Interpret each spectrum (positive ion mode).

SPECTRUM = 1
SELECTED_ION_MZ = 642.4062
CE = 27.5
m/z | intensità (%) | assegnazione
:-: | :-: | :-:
56.050 | 6 | C3H6N+
57.034 | 7 | C3H5O+
58.066 | 4 | 
69.034 | 18 | C4H5O+
70.066 | 6 | C4H8N+
74.061 | 100 | C3H8NO+
85.029 | 20 | C4H5O2+
87.045 | 10 | C4H7O2+
88.076 | 5 | C4H10NO+
95.086 | 3 | 
97.029 | 11 | C5H5O2+
115.039 | 6 | C5H7O3+
133.050 | 4 | 
294.279 | 5 | C19H36NO+
312.290 | 8 | C19H38NO2+
330.300 | 14 | C19H40NO3+
348.311 | 38 | C19H42NO4+
480.353 | 6 | C24H50NO8+
492.355 | 3 | 
510.364 | 29 | C25H52NO9+
624.396 | 4 | 
642.406 | 93 | C30H60NO13+ (precursor)
//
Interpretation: Ion C30H60NO13+, likely [M+H]+ of C30H59NO13; structure open.

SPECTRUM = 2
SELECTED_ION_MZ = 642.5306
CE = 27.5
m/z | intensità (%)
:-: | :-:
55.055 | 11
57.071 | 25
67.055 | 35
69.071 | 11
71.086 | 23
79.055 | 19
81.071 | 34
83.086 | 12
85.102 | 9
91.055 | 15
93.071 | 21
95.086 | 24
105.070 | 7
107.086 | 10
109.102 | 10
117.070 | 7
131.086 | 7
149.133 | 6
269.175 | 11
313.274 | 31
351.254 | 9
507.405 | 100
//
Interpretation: Low-mass fragments fit 149.133 C11H17+, 131.086 C10H11+, 117.070 C9H9+, 109.102 C8H13+, 107.086 C8H11+, 105.070 C8H9+, 95.086 C7H11+. No confident formula. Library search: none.

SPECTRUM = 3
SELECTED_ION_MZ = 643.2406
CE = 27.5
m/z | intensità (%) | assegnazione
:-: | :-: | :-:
411.146 | 5 | C24H19N4O3+
412.152 | 4 | 
425.164 | 11 | C27H23NO4+•
426.169 | 8 | 
438.123 | 3 | 
439.136 | 14 | 
440.191 | 5 | 
441.193 | 34 | C26H25N4O3+
452.144 | 4 | 
453.153 | 17 | C23H23N3O7+•
454.160 | 4 | 
467.172 | 26 | 
468.179 | 14 | 
469.189 | 12 | C27H25N4O4+
481.148 | 14 | C24H23N3O8+•
482.155 | 4 | 
496.171 | 10 | C25H26N3O8+
555.224 | 30 | C31H31N4O6+ loss of C3H4O3
583.219 | 100 | C32H31N4O7+ loss of C2H4O2
584.220 | 5 | 
615.245 | 12 | C33H35N4O8+ loss of CO
643.240 | 57 | C34H35N4O9+ (precursor)
//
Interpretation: Ion C34H35N4O9+, likely [M+H]+ of C34H34N4O9; structure open.

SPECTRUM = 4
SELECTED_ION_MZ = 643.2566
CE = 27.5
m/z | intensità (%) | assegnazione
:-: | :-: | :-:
91.055 | 20 | C7H7+
119.049 | 37 | C8H7O+
130.065 | 3 | 
146.060 | 16 | C9H8NO+
147.044 | 100 | C9H7O2+
158.060 | 7 | C10H8NO+
160.076 | 5 | C10H10NO+
167.070 | 9 | C9H11O3+
174.079 | 5 | 
181.050 | 8 | C9H9O4+
189.103 | 9 | C11H13N2O+
191.070 | 5 | C11H11O3+
299.118 | 5 | C20H15N2O+
305.128 | 8 | 
317.129 | 17 | C20H17N2O2+
334.155 | 18 | C20H20N3O2+
360.134 | 4 | C21H18N3O3+
377.160 | 4 | 
480.192 | 19 | C29H26N3O4+
497.218 | 39 | C29H29N4O4+
625.242 | 5 | 
643.251 | 15 | C38H35N4O6+ (precursor)
//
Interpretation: Ion C38H35N4O6+, likely [M+H]+ of C38H34N4O6; structure open.
Chance of each structure for C38H34N4O6 [M+H]+: O=C(C=Cc1ccc(O)cc1)NCCc1c[nH]c2ccc(O)c(-c3c(O)ccc4[nH]cc(CCNC(=O)C=Cc5ccc(O)cc5)c34)c12: 0.43; something else: 0.57

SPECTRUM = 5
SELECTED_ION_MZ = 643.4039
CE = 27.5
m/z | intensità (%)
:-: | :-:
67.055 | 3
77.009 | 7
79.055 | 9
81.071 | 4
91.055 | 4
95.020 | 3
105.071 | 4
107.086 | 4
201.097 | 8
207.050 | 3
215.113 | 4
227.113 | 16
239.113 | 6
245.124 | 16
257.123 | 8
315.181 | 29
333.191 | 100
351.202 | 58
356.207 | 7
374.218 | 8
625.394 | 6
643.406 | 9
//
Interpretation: Ranked ion formulas (unconfirmed): C33H56N4NaO7+ 0.09. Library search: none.

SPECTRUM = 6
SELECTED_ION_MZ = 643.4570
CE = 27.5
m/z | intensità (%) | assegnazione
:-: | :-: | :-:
55.055 | 25 | C4H7+
57.034 | 23 | C3H5O+
67.055 | 85 | C5H7+
69.071 | 21 | C5H9+
79.055 | 57 | C6H7+
81.071 | 79 | C6H9+
91.055 | 49 | C7H7+
93.071 | 57 | C7H9+
95.050 | 49 | C6H7O+
95.086 | 45 | C7H11+
105.070 | 38 | C8H9+
107.086 | 28 | C8H11+
109.065 | 64 | C7H9O+
113.060 | 31 | C6H9O2+
119.086 | 25 | C9H11+
121.101 | 20 | C9H13+
131.086 | 25 | C10H11+
135.081 | 45 | C9H11O+
273.185 | 43 | C18H25O2+
291.196 | 100 | C18H27O3+
335.258 | 76 | C21H35O3+
625.446 | 31 | C39H61O6+ loss of H2O
//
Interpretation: Ion formula probably C39H63O7+.

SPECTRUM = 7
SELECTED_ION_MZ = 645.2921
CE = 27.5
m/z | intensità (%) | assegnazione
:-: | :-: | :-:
110.097 | 35 | C7H12N+
120.081 | 24 | C8H10N+
136.076 | 35 | C8H10NO+
138.091 | 41 | C8H12NO+
166.087 | 53 | C9H12NO2+
239.119 | 25 | C15H15N2O+
251.118 | 33 | C16H15N2O+
267.113 | 26 | C16H15N2O2+
279.113 | 31 | C17H15N2O2+
285.123 | 41 | C16H17N2O3+
297.123 | 47 | C17H17N2O3+
309.123 | 72 | C18H17N2O3+
327.134 | 100 | C18H19N2O4+
337.118 | 48 | C19H17N2O4+
369.144 | 37 | C20H21N2O5+
371.160 | 28 | C20H23N2O5+
448.187 | 55 | C25H26N3O5+
460.188 | 56 | C26H26N3O5+
480.213 | 38 | C26H30N3O6+
490.198 | 35 | C27H28N3O6+
492.214 | 76 | C27H30N3O6+
613.266 | 40 | C34H37N4O7+ loss of CH4O
//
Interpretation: Tentatively C=CC1=C(C)C(CC2=NC(=C3c4[nH]c(Cc5[nH]c(C=O)c(C)c5CCO)c(C)c4C(=O)C3C(=O)OC)C(CCC(=O)O)C2C)NC1=O or a related isomer (C35H40N4O8, [M+H]+).
Chance of each structure for C35H40N4O8 [M+H]+: C=CC1=C(C)C(CC2=NC(=C3c4[nH]c(Cc5[nH]c(C=O)c(C)c5CCO)c(C)c4C(=O)C3C(=O)OC)C(CCC(=O)O)C2C)NC1=O: 0.17; something else: 0.83

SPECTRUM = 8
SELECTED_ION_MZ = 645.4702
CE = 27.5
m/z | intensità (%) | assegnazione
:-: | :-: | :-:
55.055 | 1 | C4H7+
57.071 | 3 | C4H9+
67.055 | 1 | C5H7+
69.071 | 1 | C5H9+
71.086 | 2 | C5H11+
79.055 | 1 | C6H7+
81.071 | 2 | C6H9+
83.086 | 1 | C6H11+
85.102 | 1 | C6H13+
93.070 | 1 | C7H9+
95.086 | 2 | C7H11+
107.086 | 1 | C8H11+
119.086 | 1 | C9H11+
142.915 | 1 | 
144.847 | 1 | 
248.717 | 1 | 
305.028 | 1 | 
313.276 | 1 | 
333.204 | 8 | C18H30NaO4+
389.231 | 5 | C21H34NaO5+
402.737 | 1 | 
645.470 | 100 | C37H66NaO7+ (precursor)
//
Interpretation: Ion C37H66NaO7+, likely [M+Na]+ of C37H66O7; structure open.

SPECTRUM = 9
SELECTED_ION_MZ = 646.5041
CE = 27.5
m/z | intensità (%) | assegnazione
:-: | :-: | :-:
55.055 | 27 | C4H7+
57.034 | 27 | C3H5O+
67.055 | 84 | C5H7+
69.071 | 32 | C5H9+
79.055 | 70 | C6H7+
81.071 | 94 | C6H9+
91.055 | 56 | C7H7+
93.071 | 91 | C7H9+
95.086 | 73 | C7H11+
105.070 | 47 | C8H9+
107.086 | 50 | C8H11+
109.102 | 33 | C8H13+
117.070 | 27 | C9H9+
119.086 | 37 | C9H11+
121.101 | 35 | C9H13+
131.086 | 27 | C10H11+
133.101 | 29 | C10H13+
135.117 | 27 | C10H15+
145.101 | 19 | C11H13+
259.206 | 21 | C18H27O+
335.258 | 100 | C21H35O3+
611.462 | 23 | 
//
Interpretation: Ion formula probably C39H68NO6+.

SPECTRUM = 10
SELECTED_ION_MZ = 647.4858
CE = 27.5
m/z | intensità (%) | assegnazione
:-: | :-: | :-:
55.055 | 1 | C4H7+
57.034 | 1 | C3H5O+
57.071 | 2 | C4H9+
67.055 | 1 | C5H7+
69.071 | 1 | C5H9+
71.086 | 1 | C5H11+
81.071 | 2 | C6H9+
83.086 | 1 | C6H11+
85.102 | 1 | C6H13+
93.070 | 1 | C7H9+
95.086 | 2 | C7H11+
313.274 | 1 | C19H37O3+
335.219 | 7 | C18H32NaO4+
391.245 | 4 | C21H36NaO5+
647.486 | 100 | C37H68NaO7+ (precursor)
//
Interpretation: Ion formula probably C37H68NaO7+.

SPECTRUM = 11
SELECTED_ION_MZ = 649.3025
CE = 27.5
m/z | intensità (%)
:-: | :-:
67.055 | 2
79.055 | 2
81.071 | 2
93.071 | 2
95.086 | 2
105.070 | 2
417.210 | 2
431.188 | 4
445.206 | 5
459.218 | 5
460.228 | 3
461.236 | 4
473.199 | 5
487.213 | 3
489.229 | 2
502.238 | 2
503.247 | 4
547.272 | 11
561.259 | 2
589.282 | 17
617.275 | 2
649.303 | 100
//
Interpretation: Losses from the precursor: C2H4O2 to 589.282. Low-mass fragments fit 105.070 C8H9+, 95.086 C7H11+, 79.055 C6H7+. No confident formula. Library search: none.

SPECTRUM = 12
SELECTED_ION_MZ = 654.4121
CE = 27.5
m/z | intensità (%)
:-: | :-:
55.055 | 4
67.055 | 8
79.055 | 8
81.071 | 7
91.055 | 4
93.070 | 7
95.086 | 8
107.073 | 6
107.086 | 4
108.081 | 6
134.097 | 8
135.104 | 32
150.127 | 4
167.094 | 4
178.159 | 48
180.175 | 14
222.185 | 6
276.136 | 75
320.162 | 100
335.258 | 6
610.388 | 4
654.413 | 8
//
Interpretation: Ranked ion formulas (unconfirmed): C37H56N3O7+ 0.56. The first would be C37H55N3O7 as [M+H]+. Under C37H56N3O7+: assigned ions: 335.258 C21H35O3+, 222.185 C14H24NO+, 180.175 C12H22N+, 178.159 C12H20N+, 134.097 C9H12N+, 108.081 C7H10N+, 107.086 C8H11+, 95.086 C7H11+, 93.070 C7H9+, 91.055 C7H7+, 81.071 C6H9+, 79.055 C6H7+, 67.055 C5H7+, 55.055 C4H7+. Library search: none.

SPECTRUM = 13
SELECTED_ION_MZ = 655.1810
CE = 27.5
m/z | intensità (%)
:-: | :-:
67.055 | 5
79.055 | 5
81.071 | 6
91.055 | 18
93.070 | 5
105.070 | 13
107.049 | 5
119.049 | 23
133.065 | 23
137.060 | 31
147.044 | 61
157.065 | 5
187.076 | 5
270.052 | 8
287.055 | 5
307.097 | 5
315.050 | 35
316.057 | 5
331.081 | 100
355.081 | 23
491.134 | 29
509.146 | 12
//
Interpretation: Ranked ion formulas (unconfirmed): C36H31O12+ 0.68. The first would be C36H30O12 as [M+H]+. Under C36H31O12+: peaks explained: 509.146 C27H25O10+, 491.134 C27H23O9+, 355.081 C19H15O7+, 331.081 C17H15O7+, 315.050 C16H11O7+, 307.097 C19H15O4+, 287.055 C15H11O6+, 187.076 C12H11O2+, 157.065 C11H9O+, 147.044 C9H7O2+, 137.060 C8H9O2+, 133.065 C9H9O+, 119.049 C8H7O+, 107.049 C7H7O+, 105.070 C8H9+, 93.070 C7H9+, 91.055 C7H7+, 81.071 C6H9+, 79.055 C6H7+, 67.055 C5H7+. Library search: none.

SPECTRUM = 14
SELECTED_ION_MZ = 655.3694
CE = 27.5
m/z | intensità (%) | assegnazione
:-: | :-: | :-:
67.055 | 7 | C5H7+
69.034 | 7 | C4H5O+
69.071 | 12 | C5H9+
81.071 | 12 | C6H9+
85.029 | 12 | C4H5O2+
91.055 | 9 | C7H7+
93.071 | 7 | C7H9+
95.086 | 9 | C7H11+
107.086 | 6 | C8H11+
109.102 | 7 | C8H13+
137.060 | 7 | C8H9O2+
147.044 | 9 | C9H7O2+
181.050 | 9 | C9H9O4+
195.065 | 18 | C10H11O4+
207.065 | 8 | C11H11O4+
209.081 | 9 | C11H13O4+
223.097 | 11 | C12H15O4+
305.175 | 10 | C18H25O4+
457.296 | 7 | C28H41O5+
475.307 | 19 | C28H43O6+
493.317 | 100 | C28H45O7+
655.371 | 8 | C34H55O12+ (precursor)
//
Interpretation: Ion formula probably C34H55O12+.

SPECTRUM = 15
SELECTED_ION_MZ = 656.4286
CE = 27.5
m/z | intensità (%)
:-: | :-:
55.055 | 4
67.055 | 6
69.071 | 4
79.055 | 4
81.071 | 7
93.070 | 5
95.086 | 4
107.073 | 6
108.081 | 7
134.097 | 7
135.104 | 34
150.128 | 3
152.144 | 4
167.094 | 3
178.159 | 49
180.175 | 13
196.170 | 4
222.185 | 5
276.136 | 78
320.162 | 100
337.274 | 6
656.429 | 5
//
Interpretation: Ranked ion formulas (unconfirmed): C35H63NO8P+ 0.85. The first would be C35H62NO8P as [M+H]+. Under C35H63NO8P+: peaks explained: 337.274 C21H37O3+, 320.162 C14H27NO5P+, 276.136 C12H23NO4P+, 222.185 C14H24NO+, 196.170 C12H22NO+, 180.175 C12H22N+, 178.159 C12H20N+, 134.097 C9H12N+, 108.081 C7H10N+, 95.086 C7H11+, 93.070 C7H9+, 81.071 C6H9+, 67.055 C5H7+. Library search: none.

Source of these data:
Species named by the depositors: Phyllostachys edulis
Instrument: Q Exactive
Data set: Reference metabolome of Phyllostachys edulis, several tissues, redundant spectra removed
